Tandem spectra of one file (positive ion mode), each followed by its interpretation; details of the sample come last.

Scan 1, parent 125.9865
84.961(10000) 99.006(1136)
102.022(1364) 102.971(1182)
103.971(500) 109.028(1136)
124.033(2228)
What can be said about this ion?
Likely inorganic or metal-containing ion. Observed at 2.5 min.

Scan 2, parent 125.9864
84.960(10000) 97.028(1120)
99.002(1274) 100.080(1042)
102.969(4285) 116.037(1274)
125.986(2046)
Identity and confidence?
Likely inorganic or metal-containing ion. This scan alone may not settle the call. Observed at 2.7 min.

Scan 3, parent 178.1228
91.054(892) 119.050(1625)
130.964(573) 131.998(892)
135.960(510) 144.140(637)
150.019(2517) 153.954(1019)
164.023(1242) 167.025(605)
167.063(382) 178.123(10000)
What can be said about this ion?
Best ion formula, uncertain: C11H16NO+. Observed at 3.0 min.

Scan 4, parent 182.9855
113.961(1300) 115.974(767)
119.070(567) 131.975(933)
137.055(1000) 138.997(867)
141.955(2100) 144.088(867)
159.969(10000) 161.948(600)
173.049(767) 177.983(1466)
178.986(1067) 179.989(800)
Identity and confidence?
Likely inorganic or metal-containing ion. Observed at 3.0 min.

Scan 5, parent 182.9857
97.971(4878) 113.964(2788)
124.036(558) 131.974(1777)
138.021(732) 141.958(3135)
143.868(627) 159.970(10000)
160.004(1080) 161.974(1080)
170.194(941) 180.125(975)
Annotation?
Likely inorganic or metal-containing ion. Observed at 3.1 min.

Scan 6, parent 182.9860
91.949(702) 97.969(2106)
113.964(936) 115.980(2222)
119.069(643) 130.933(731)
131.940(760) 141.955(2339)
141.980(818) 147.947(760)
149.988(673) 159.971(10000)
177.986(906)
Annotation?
Likely inorganic or metal-containing ion. Observed at 3.1 min.

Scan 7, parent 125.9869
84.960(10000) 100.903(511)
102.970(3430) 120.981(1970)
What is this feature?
Likely calcium adduct ion: CaC3H4NO2+. Observed at 3.5 min.

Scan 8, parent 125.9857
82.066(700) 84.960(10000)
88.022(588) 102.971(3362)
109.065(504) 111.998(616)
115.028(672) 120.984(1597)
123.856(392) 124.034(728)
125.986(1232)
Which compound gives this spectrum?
Likely inorganic or metal-containing ion. Observed at 3.5 min.

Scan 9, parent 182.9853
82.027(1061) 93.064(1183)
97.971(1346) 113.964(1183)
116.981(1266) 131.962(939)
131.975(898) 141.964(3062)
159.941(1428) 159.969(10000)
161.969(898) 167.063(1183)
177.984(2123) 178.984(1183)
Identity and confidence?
Likely inorganic or metal-containing ion. Observed at 3.6 min.

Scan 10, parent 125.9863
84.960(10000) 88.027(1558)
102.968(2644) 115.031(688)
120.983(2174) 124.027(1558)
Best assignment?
Likely calcium adduct ion: CaC3H4NO2+. Observed at 3.7 min.

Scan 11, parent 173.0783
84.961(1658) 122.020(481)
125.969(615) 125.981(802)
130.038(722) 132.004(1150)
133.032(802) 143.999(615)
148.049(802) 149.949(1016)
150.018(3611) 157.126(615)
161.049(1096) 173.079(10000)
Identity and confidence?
Best ion formula, uncertain: C6H14NaO4+. The call may need more than this one scan. Observed at 3.8 min.

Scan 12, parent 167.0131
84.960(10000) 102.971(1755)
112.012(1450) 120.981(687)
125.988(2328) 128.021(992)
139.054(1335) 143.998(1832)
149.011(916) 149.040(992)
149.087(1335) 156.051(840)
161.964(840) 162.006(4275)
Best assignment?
Likely manganese adduct ion: MnC6H10NO+. Observed at 3.9 min.

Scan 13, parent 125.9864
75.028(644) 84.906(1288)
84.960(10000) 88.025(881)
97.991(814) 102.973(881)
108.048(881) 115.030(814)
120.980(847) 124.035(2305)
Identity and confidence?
Likely inorganic or metal-containing ion. Observed at 4.0 min.

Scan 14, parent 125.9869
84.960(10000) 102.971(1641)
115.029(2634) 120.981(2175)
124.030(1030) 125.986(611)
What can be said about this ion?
Likely inorganic or metal-containing ion. Observed at 4.3 min.

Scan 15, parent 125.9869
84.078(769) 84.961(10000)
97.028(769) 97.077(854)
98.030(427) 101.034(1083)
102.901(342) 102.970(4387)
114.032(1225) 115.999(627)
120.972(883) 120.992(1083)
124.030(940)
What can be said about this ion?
Likely inorganic or metal-containing ion. This scan alone may not settle the call. Observed at 4.3 min.

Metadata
Instrument: maXis
Study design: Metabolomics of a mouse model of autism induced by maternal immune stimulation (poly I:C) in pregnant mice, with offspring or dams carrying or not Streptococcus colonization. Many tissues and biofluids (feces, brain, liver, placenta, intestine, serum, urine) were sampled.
Sample metadata: run type: blank
Study: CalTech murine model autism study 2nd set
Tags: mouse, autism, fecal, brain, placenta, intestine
